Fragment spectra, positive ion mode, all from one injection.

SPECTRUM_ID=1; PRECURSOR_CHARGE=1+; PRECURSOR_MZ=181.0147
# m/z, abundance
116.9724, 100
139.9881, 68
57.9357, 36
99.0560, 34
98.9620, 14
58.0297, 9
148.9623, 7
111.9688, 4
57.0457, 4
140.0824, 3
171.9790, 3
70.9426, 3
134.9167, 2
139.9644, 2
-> Reads as inorganic or metal-containing ion. Confidence 0.80. RT 15.0 min.

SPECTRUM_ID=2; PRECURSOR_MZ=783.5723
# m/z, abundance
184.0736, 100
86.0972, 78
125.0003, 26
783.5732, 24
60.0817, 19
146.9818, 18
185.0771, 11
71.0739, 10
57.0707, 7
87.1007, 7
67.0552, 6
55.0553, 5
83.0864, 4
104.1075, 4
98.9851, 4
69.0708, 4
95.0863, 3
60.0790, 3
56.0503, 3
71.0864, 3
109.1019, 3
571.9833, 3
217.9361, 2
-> Ion formula probably C42H82NNaO8P+. Likely class: Glycerophospholipids. The selected precursor is its M+1 isotope peak. Confidence 0.89. RT 15.0 min.

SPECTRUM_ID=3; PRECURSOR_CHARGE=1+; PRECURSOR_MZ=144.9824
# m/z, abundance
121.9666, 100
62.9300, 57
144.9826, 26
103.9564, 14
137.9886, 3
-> Reads as inorganic or metal-containing ion. Confidence 0.80. RT 15.0 min.

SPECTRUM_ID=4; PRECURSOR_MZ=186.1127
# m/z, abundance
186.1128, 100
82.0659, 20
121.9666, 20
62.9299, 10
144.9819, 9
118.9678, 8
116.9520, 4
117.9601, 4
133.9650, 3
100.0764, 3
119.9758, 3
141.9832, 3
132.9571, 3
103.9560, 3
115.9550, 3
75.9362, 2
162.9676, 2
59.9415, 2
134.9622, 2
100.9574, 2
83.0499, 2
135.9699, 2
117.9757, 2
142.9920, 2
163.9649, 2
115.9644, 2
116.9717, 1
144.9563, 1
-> Reads as inorganic or metal-containing ion. A better scan would help confirm this. Confidence 0.78. RT 15.0 min.

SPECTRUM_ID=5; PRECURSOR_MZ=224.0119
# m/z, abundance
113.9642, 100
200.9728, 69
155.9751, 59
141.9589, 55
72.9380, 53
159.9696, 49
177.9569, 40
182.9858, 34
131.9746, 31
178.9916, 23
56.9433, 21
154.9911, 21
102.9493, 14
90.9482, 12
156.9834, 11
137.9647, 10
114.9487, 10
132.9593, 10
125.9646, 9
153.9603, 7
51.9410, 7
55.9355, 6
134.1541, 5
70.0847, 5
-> Reads as inorganic or metal-containing ion. Confidence 0.80. RT 15.0 min.

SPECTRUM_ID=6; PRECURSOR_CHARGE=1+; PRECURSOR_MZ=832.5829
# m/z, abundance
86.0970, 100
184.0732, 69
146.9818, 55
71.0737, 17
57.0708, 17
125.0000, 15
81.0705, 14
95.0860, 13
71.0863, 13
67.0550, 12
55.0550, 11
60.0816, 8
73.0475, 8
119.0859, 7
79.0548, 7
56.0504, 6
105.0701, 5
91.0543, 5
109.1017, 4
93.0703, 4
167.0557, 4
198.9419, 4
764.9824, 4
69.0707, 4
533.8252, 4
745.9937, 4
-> A weak lead: PC 38:4, C46H84NO8P, [M+Na]+. Confidence 0.69. RT 15.0 min.

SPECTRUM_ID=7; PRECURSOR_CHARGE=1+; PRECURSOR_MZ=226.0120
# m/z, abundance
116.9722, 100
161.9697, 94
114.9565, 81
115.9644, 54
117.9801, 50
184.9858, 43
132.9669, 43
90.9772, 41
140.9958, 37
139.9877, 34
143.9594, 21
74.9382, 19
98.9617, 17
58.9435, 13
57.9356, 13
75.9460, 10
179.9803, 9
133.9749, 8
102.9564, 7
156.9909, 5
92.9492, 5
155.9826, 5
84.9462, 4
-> Reads as inorganic or metal-containing ion. Confidence 0.80. RT 15.1 min.

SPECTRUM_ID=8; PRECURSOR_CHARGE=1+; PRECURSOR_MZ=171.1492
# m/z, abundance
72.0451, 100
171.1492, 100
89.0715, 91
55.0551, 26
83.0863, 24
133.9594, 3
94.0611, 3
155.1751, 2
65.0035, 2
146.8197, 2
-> Fragment formulas: 89.0715 C3H9N2O+, 83.0863 C6H11+, 72.0451 C3H6NO+, 55.0551 C4H7+. Ion C9H19N2O+, likely [M+H]+ of C9H18N2O; structure open. Confidence 0.90. RT 15.1 min.
Ranked candidates for C9H18N2O [M+H]+: 3-Cyclohexyl-1,1-dimethylurea, CN(C)C(=O)NC1CCCCC1, p=0.28 | not listed, p=0.72

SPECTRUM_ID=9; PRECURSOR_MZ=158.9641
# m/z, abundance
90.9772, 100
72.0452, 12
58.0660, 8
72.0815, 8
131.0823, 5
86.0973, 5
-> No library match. No formula scored well. RT 15.1 min.

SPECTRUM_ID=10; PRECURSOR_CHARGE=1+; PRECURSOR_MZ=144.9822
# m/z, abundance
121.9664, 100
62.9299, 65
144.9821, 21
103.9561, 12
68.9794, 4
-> Reads as inorganic or metal-containing ion. Confidence 0.80. RT 15.1 min.

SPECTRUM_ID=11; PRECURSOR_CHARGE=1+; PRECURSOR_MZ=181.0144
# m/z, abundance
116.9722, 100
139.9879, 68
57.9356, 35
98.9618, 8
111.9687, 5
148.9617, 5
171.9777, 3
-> Reads as inorganic or metal-containing ion. Confidence 0.80. RT 15.1 min.

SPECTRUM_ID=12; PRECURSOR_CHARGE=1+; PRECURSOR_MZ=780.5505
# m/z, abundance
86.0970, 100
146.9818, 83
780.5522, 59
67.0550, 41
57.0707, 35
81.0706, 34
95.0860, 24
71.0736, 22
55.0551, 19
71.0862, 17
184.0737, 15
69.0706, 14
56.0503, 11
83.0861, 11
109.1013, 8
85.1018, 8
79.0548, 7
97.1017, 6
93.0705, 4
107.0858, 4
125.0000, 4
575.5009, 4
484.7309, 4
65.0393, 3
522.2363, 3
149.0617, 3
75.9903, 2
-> Main product ions: 146.9818 C2H5NaO4P+, 86.0970 C5H12N+, 67.0550 C5H7+. Ion C42H80NNaO8P+, likely [M+Na]+ of C42H80NO8P; structure open. Confidence 0.88. RT 15.1 min.

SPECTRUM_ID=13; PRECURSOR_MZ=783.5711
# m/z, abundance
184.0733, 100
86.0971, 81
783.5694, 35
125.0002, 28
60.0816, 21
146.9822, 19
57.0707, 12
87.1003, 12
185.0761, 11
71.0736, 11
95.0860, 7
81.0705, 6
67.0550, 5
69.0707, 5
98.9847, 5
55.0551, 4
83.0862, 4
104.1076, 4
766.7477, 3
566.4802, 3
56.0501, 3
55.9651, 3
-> Ion formula probably C42H82NNaO8P+. The selected precursor is its M+1 isotope peak. Confidence 0.83. RT 15.1 min.

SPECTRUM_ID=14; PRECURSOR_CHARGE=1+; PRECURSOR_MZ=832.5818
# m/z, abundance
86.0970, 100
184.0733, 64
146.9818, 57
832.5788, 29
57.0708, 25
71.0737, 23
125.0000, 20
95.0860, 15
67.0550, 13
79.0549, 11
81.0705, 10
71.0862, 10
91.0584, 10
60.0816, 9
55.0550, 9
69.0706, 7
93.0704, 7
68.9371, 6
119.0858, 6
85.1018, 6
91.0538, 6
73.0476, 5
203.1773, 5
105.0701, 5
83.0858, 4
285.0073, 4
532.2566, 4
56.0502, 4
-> A weak lead: PC 38:4, C46H84NO8P, [M+Na]+. Confidence 0.68. RT 15.1 min.

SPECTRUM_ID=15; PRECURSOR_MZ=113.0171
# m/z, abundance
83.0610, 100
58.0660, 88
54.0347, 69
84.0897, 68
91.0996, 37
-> Ion formula probably C4H5N2S+. RT 15.1 min.

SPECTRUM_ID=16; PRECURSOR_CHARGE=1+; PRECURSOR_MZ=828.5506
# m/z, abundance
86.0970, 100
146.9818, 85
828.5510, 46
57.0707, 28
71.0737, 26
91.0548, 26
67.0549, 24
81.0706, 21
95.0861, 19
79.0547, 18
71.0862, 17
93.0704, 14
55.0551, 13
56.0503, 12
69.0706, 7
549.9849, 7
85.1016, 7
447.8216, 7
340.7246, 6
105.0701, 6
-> Fragments: 146.9818 C2H5NaO4P+, 86.0970 C5H12N+, 57.0707 C4H9+. Probably PC 38:6, C46H80NO8P, as [M+Na]+. Confidence 0.83. RT 15.2 min.

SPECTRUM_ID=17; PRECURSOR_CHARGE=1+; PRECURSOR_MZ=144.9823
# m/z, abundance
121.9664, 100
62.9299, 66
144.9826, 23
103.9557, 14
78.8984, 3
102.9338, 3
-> Reads as inorganic or metal-containing ion. Confidence 0.80. RT 15.2 min.

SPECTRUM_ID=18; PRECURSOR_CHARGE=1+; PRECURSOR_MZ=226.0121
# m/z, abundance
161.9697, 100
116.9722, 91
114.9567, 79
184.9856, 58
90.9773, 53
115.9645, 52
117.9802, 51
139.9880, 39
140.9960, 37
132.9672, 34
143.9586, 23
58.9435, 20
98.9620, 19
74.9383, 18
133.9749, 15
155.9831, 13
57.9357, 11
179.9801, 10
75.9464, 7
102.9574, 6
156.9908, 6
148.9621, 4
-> Reads as inorganic or metal-containing ion. Confidence 0.80. RT 15.2 min.

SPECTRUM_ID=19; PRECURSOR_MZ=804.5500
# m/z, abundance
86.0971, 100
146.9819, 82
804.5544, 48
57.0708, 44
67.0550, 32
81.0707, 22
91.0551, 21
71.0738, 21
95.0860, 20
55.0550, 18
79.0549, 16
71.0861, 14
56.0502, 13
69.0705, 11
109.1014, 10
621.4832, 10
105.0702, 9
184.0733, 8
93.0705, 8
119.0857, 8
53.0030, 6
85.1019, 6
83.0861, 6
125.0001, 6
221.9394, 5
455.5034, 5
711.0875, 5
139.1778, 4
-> Ion C44H80NNaO8P+, likely [M+Na]+ of C44H80NO8P; structure open. Confidence 0.90. RT 15.2 min.

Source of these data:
Source: Mus musculus domesticus
Mass spectrometer: Q Exactive
Material: serum
Study: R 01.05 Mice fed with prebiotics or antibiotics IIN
Keywords: Mice serum, antibiotics, prebiotics
